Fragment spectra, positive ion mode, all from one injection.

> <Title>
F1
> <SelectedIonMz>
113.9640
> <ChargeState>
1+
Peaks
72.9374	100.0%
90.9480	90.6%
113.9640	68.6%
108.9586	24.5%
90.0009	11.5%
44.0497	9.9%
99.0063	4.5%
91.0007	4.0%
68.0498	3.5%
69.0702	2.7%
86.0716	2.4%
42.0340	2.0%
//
Probably not a sample metabolite as such: iron adduct ion, FeC2H4NO+. Retention 3.3 min. Energy setting: 30.

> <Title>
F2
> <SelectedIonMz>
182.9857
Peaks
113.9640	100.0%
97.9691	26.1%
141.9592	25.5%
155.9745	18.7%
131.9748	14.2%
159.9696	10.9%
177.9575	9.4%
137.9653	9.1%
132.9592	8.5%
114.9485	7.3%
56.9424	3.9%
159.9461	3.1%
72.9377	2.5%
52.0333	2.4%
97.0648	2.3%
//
Reads as inorganic or metal-containing ion. Retention 3.3 min. Energy setting: 30.

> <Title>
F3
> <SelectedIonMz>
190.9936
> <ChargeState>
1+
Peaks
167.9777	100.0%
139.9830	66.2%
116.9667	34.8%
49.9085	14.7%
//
Reads as inorganic or metal-containing ion. Retention 3.3 min. Energy setting: 30.

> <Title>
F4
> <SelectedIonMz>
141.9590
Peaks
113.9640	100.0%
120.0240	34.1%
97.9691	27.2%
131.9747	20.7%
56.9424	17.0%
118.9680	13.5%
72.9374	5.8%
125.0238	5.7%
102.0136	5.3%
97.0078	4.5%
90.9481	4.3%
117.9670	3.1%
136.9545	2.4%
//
Reads as inorganic or metal-containing ion. Retention 3.3 min. Energy setting: 30.

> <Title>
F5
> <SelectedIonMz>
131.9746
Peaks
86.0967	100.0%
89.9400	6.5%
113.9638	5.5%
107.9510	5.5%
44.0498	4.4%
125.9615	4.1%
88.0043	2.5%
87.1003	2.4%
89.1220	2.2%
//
Probably not a sample metabolite as such: iron adduct ion, FeC2H6NO2+. A better scan would help confirm this. The spectrum may be mixed. Retention 3.3 min. Energy setting: 30.

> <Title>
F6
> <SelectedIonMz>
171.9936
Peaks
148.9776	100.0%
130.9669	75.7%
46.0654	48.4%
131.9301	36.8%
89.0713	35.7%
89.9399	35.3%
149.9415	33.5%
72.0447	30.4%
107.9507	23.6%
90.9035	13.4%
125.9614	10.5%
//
Reads as inorganic or metal-containing ion. Retention 3.3 min. Energy setting: 30.

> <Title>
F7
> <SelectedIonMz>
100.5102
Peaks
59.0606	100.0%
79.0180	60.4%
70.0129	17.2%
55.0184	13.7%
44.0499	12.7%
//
No confident match or formula. Retention 3.3 min. Energy setting: 30.

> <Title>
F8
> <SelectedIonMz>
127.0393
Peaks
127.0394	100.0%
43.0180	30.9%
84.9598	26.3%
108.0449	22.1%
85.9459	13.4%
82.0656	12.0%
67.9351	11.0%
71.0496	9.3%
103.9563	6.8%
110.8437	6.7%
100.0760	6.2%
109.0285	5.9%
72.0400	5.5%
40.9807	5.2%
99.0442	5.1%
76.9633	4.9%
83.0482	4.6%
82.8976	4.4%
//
Ion formula C6H7O3+; adduct and structure open. Retention 3.3 min. Energy setting: 30.

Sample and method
Organism or sample type: Acinetobacter johnsonii
MS platform: Thermo Orbitrap Exploris 120
Treatment: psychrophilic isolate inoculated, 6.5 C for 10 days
Strain: isolate F22
Material: sterilized milk culture
Method: positive ion mode
Group: psychrophile
Sample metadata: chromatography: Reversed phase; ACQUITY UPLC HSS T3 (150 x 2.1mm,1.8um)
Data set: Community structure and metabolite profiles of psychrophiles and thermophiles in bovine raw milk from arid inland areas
